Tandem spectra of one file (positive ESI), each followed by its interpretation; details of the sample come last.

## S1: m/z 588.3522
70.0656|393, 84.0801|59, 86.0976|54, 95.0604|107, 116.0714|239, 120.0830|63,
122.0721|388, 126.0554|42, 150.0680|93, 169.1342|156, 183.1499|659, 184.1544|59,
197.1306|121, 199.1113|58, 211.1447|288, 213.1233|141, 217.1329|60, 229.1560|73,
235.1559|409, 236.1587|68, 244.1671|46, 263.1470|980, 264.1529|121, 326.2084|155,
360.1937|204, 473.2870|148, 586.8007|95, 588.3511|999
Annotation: Ion C29H46N7O6+, likely [M+H]+ of C29H45N7O6; structure open. Elutes at 275 s.
Peak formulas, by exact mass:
- 588.3511 precursor
- 473.2870 C24H37N6O4+
- 326.2084 C16H28N3O4+
- 263.1470 C8H19N6O4+
- 235.1559 C12H19N4O+
- 229.1560 C11H21N2O3+
- 213.1233 C10H17N2O3+
- 211.1447 C11H19N2O2+
- 183.1499 C10H19N2O+
- 169.1342 C9H17N2O+
- 126.0554 C6H8NO2+
- 122.0721 C6H8N3+
- 116.0714 C5H10NO2+
- 95.0604 C5H7N2+
- 86.0976 C5H12N+
- 84.0801 C5H10N+
- 70.0656 C4H8N+

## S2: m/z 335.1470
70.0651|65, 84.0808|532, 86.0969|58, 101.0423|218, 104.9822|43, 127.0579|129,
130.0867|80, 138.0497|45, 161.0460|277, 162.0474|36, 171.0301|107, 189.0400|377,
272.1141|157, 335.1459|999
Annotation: Likely Lipoyllysine, NC(CCCCNC(=O)CCCCC1CCSS1)C(=O)O (C14H26N2O3S2, [M+H]+). Likely class: Dithiolanes. Elutes at 289 s.
Possible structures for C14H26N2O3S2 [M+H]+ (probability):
- Lipoyllysine, NC(CCCCNC(=O)CCCCC1CCSS1)C(=O)O: 0.72
- 6-amino-2-[5-(dithiolan-3-yl)pentanoylamino]hexanoic acid, NCCCCC(NC(=O)CCCCC1CCSS1)C(=O)O: 0.04
- none of these: 0.24
Peak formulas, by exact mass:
- 335.1459 precursor
- 272.1141 C13H22NOS2+
- 189.0400 C8H13OS2+
- 171.0301 C8H11S2+
- 161.0460 C7H13S2+
- 130.0867 C6H12NO2+
- 127.0579 C7H11S+
- 104.9822 C3H5S2+
- 101.0423 C5H9S+
- 86.0969 C5H12N+
- 84.0808 C5H10N+
- 70.0651 C4H8N+

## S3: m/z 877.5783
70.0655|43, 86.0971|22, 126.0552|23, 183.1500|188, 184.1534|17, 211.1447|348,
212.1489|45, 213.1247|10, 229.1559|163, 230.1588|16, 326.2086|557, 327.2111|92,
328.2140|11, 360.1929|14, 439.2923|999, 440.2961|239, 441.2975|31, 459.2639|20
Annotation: Tentative composition C44H77N8O10+. Elutes at 276 s.
Peak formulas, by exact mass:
- 229.1559 C11H21N2O3+
- 211.1447 C11H19N2O2+
- 183.1500 C10H19N2O+
- 70.0655 C4H8N+

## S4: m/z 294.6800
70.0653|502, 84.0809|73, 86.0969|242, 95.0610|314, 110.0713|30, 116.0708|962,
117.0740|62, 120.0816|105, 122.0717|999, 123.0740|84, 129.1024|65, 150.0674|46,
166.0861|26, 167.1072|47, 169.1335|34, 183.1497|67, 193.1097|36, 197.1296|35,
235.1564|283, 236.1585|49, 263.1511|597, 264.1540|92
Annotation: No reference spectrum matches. Formula: undetermined. Small ions: 86.0969 C5H12N+, 84.0809 C5H10N+, 70.0653 C4H8N+. Elutes at 293 s.

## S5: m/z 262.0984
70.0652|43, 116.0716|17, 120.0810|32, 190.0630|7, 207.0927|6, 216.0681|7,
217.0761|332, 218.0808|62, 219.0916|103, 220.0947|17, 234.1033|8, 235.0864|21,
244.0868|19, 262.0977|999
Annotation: Tentatively 10H-indolo[3,2-b]quinoline-11-carboxamide, NC(=O)c1c2ccccc2nc2c1[nH]c1ccccc12 (C16H11N3O, [M+H]+). Elutes at 261 s.
Possible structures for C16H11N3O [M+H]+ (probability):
- 10H-indolo[3,2-b]quinoline-11-carboxamide, NC(=O)c1c2ccccc2nc2c1[nH]c1ccccc12: 0.63
- none of these: 0.37
Peak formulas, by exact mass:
- 262.0977 precursor
- 244.0868 C16H10N3+
- 235.0864 C15H11N2O+
- 219.0916 C15H11N2+
- 217.0761 C15H9N2+

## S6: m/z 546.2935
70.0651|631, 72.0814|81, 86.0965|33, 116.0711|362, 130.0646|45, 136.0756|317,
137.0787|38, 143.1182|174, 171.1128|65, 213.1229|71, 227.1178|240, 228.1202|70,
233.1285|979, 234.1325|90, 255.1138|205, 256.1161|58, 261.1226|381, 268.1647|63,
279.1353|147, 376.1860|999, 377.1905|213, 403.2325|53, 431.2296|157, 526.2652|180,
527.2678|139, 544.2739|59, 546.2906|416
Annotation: Composition C27H40N5O7+; not identified further. Likely class: Polypeptides. Elutes at 271 s.
Peak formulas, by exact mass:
- 546.2906 precursor
- 431.2296 C22H31N4O5+
- 279.1353 C14H19N2O4+
- 261.1226 C12H15N5O2+•
- 255.1138 C15H15N2O2+
- 233.1285 C13H17N2O2+
- 227.1178 C14H15N2O+
- 171.1128 C8H15N2O2+
- 143.1182 C7H15N2O+
- 136.0756 C8H10NO+
- 130.0646 C9H8N+
- 116.0711 C5H10NO2+
- 72.0814 C4H10N+
- 70.0651 C4H8N+

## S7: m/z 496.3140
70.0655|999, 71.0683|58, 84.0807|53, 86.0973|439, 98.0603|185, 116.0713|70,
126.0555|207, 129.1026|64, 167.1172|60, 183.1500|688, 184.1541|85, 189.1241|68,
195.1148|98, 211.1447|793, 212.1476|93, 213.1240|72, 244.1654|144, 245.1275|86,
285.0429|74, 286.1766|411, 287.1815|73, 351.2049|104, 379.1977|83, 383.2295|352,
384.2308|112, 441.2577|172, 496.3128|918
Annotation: Ion C24H42N5O6+, likely [M+H]+ of C24H41N5O6; structure open. Elutes at 260 s.
Possible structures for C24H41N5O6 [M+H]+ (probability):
- CCC(C)C(N)C(=O)N1CCCC1C(=O)N1CCCC1C(=O)NC(CCCCNC(C)=O)C(=O)O (in silico): 0.09
- CC(=O)NCCCCC(NC(=O)C1CCCN1C(=O)C1CCCN1C(=O)C(N)CC(C)C)C(=O)O (in silico): 0.03
- none of these: 0.88
Peak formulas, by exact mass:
- 496.3128 precursor
- 383.2295 C18H31N4O5+
- 379.1977 C18H27N4O5+
- 351.2049 C19H29NO5+•
- 286.1766 C13H24N3O4+
- 244.1654 C11H22N3O3+
- 213.1240 C10H17N2O3+
- 211.1447 C11H19N2O2+
- 189.1241 C8H17N2O3+
- 183.1500 C10H19N2O+
- 129.1026 C6H13N2O+
- 126.0555 C6H8NO2+
- 116.0713 C5H10NO2+
- 98.0603 C5H8NO+
- 86.0973 C5H12N+
- 84.0807 C5H10N+
- 70.0655 C4H8N+

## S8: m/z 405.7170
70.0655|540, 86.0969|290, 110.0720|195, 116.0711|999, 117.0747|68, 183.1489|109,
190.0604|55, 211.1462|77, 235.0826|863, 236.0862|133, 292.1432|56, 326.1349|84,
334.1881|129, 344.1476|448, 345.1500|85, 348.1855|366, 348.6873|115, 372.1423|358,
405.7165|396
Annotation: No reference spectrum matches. Formula: undetermined. Small ions: 116.0711 C5H10NO2+, 110.0720 C5H8N3+, 86.0969 C5H12N+, 70.0655 C4H8N+. Elutes at 288 s.

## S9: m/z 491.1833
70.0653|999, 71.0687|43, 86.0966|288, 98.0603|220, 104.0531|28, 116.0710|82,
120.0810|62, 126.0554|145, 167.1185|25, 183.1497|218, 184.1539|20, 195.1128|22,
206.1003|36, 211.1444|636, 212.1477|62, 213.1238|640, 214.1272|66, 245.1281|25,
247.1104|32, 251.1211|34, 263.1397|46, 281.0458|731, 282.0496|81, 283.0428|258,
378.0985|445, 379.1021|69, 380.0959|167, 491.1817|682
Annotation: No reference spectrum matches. Formula: undetermined. Small ions: 126.0554 C6H8NO2+, 120.0810 C8H10N+, 116.0710 C5H10NO2+, 98.0603 C5H8NO+, 86.0966 C5H12N+, 70.0653 C4H8N+. Elutes at 300 s.

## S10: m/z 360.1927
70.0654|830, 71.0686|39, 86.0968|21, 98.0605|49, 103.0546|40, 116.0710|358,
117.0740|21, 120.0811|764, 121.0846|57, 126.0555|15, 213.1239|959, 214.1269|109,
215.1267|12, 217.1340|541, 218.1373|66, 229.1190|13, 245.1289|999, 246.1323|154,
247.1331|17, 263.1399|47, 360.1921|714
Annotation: Likely Phe-Pro-Pro, NC(Cc1ccccc1)C(=O)N1CCCC1C(=O)N1CCCC1C(=O)O or a close isomer (C19H25N3O4, [M+H]+). Likely class: Polypeptides. Elutes at 256 s.
Possible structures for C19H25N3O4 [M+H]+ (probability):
- Phe-Pro-Pro, NC(Cc1ccccc1)C(=O)N1CCCC1C(=O)N1CCCC1C(=O)O: 0.75
- none of these: 0.25
Peak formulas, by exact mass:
- 360.1921 precursor
- 263.1399 C14H19N2O3+
- 245.1289 C14H17N2O2+
- 217.1340 C13H17N2O+
- 213.1239 C10H17N2O3+
- 120.0811 C8H10N+
- 116.0710 C5H10NO2+
- 103.0546 C8H7+
- 98.0605 C5H8NO+
- 70.0654 C4H8N+

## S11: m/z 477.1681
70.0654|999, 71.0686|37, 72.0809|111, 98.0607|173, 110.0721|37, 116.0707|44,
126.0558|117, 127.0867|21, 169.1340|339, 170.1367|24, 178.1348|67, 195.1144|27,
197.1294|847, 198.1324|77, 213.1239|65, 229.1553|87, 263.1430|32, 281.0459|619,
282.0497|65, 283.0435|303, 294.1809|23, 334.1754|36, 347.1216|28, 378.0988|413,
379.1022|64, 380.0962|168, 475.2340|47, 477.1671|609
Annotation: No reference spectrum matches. Formula: undetermined. Small ions: 169.1340 C9H17N2O+, 98.0607 C5H8NO+, 72.0809 C4H10N+, 70.0654 C4H8N+. Elutes at 259 s.

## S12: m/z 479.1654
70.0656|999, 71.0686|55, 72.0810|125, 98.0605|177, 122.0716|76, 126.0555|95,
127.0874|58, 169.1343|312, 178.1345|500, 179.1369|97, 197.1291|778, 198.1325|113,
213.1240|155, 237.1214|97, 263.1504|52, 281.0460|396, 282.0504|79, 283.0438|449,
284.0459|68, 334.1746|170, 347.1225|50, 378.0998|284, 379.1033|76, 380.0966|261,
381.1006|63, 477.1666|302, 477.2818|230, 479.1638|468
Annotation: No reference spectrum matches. Formula: undetermined. Small ions: 169.1343 C9H17N2O+, 126.0555 C6H8NO2+, 122.0716 C6H8N3+, 98.0605 C5H8NO+, 72.0810 C4H10N+, 70.0656 C4H8N+. Elutes at 257 s.

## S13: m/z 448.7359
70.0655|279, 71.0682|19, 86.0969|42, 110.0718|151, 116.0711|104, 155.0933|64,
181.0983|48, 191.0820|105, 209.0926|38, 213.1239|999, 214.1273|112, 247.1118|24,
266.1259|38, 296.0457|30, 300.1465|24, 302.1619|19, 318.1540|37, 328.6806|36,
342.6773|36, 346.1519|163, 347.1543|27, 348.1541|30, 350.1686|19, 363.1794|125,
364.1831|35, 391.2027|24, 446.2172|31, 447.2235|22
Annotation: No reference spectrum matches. Formula: undetermined. Small ions: 155.0933 C6H11N4O+, 116.0711 C5H10NO2+, 110.0718 C5H8N3+, 70.0655 C4H8N+. Elutes at 257 s.

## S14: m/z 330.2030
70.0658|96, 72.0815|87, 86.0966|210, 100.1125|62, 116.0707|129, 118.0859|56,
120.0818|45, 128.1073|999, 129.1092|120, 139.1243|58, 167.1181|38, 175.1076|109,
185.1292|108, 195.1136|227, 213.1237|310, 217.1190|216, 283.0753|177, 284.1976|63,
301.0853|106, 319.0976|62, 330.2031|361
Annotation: Ion C15H28N3O5+, likely [M+H]+ of C15H27N3O5; structure open. Likely class: Carboxylic acids and derivatives. Elutes at 257 s.
Peak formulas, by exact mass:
- 330.2031 precursor
- 284.1976 C14H26N3O3+
- 217.1190 C9H17N2O4+
- 213.1237 C10H17N2O3+
- 195.1136 C10H15N2O2+
- 185.1292 C9H17N2O2+
- 175.1076 C7H15N2O3+
- 139.1243 C8H15N2+
- 128.1073 C7H14NO+
- 120.0818 C8H10N+
- 118.0859 C5H12NO2+
- 116.0707 C5H10NO2+
- 100.1125 C6H14N+
- 86.0966 C5H12N+
- 72.0815 C4H10N+
- 70.0658 C4H8N+

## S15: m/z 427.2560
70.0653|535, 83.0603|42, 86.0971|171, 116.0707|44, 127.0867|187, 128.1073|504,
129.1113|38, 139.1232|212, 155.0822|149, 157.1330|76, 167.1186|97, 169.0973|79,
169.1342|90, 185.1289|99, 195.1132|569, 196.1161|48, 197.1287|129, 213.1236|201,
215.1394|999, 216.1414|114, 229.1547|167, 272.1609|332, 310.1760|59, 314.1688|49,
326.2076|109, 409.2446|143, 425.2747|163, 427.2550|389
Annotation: Ion C20H35N4O6+, likely [M+H]+ of C20H34N4O6; structure open. Likely class: Polypeptides. Elutes at 250 s.
Possible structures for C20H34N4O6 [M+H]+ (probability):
- CC(=O)NC(CC(C)C)C(=O)NCC(=O)N1CCCC1C(=O)NC(C(=O)O)C(C)C (in silico): 0.12
- none of these: 0.88
Peak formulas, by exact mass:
- 427.2550 precursor
- 409.2446 C20H33N4O5+
- 326.2076 C16H28N3O4+
- 310.1760 C15H24N3O4+
- 272.1609 C12H22N3O4+
- 229.1547 C11H21N2O3+
- 215.1394 C10H19N2O3+
- 213.1236 C10H17N2O3+
- 197.1287 C10H17N2O2+
- 195.1132 C10H15N2O2+
- 185.1289 C9H17N2O2+
- 169.1342 C9H17N2O+
- 169.0973 C8H13N2O2+
- 167.1186 C9H15N2O+
- 157.1330 C8H17N2O+
- 155.0822 C7H11N2O2+
- 139.1232 C8H15N2+
- 128.1073 C7H14NO+
- 127.0867 C6H11N2O+
- 116.0707 C5H10NO2+
- 86.0971 C5H12N+
- 83.0603 C4H7N2+
- 70.0653 C4H8N+

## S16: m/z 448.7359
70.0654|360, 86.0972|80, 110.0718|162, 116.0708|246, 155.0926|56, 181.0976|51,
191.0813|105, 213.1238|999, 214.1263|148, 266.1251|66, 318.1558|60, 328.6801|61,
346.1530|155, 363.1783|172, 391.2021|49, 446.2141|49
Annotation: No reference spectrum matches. Formula: undetermined. Small ions: 155.0926 C6H11N4O+, 116.0708 C5H10NO2+, 110.0718 C5H8N3+, 70.0654 C4H8N+. Elutes at 295 s.

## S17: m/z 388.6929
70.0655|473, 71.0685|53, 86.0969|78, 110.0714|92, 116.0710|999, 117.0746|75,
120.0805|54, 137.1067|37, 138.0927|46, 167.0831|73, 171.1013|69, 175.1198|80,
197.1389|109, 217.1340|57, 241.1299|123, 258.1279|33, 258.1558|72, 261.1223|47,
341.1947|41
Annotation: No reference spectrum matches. Formula: undetermined. Small ions: 120.0805 C8H10N+, 116.0710 C5H10NO2+, 110.0714 C5H8N3+, 86.0969 C5H12N+, 70.0655 C4H8N+. Elutes at 299 s.

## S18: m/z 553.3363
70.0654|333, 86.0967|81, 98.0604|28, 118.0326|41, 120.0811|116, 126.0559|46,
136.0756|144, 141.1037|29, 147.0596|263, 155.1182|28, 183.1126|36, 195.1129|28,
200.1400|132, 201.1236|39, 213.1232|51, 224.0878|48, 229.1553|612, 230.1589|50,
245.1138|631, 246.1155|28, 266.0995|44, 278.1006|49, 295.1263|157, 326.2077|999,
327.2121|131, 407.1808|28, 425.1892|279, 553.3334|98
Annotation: [M+H]+ of C26H44N6O7; a weak lead is CCC(C)C(NC(=O)C(N)CC(N)=O)C(=O)N1CCCC1C(=O)N1CCCC1C(=O)NC(CC(C)C)C(=O)O or something close to it. Likely class: Polypeptides. Elutes at 282 s.
Possible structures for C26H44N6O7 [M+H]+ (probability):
- CCC(C)C(NC(=O)C(N)CC(N)=O)C(=O)N1CCCC1C(=O)N1CCCC1C(=O)NC(CC(C)C)C(=O)O: 0.24
- CCC(C)C(NC(=O)C1CCCN1C(=O)C1CCCN1C(=O)C(NC(=O)C(N)CC(N)=O)C(C)CC)C(=O)O (in silico): 0.05
- none of these: 0.71
Peak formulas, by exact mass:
- 553.3334 precursor
- 326.2077 C16H28N3O4+
- 295.1263 C9H19N4O7+
- 266.0995 C8H16N3O7+
- 245.1138 C10H17N2O5+
- 229.1553 C11H21N2O3+
- 224.0878 C6H14N3O6+
- 213.1232 C10H17N2O3+
- 200.1400 C9H18N3O2+
- 136.0756 C8H10NO+
- 126.0559 C6H8NO2+
- 120.0811 C8H10N+
- 86.0967 C5H12N+
- 70.0654 C4H8N+

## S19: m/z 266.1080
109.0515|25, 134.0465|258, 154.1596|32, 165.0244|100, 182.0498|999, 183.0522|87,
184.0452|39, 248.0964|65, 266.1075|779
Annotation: Likely CSc1nc(NCC=C(C)CO)c2[nH]cnc2n1 (C11H15N5OS, [M+H]+). Likely class: Imidazopyrimidines. Elutes at 290 s.
Possible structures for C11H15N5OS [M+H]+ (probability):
- CSc1nc(NCC=C(C)CO)c2[nH]cnc2n1: 0.73
- none of these: 0.27
Peak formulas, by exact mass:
- 266.1075 precursor
- 248.0964 C11H14N5S+
- 182.0498 C6H8N5S+
- 165.0244 C8H7NOS+•
- 134.0465 C5H4N5+

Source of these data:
Source: Burkholderia
Acquired on: impact
Medium: LB
Time: 24 h
Strain: Burkholderia multivorans CF-1
Extract: solid-phase extraction
Project: Burkholderia trimethoprim LB
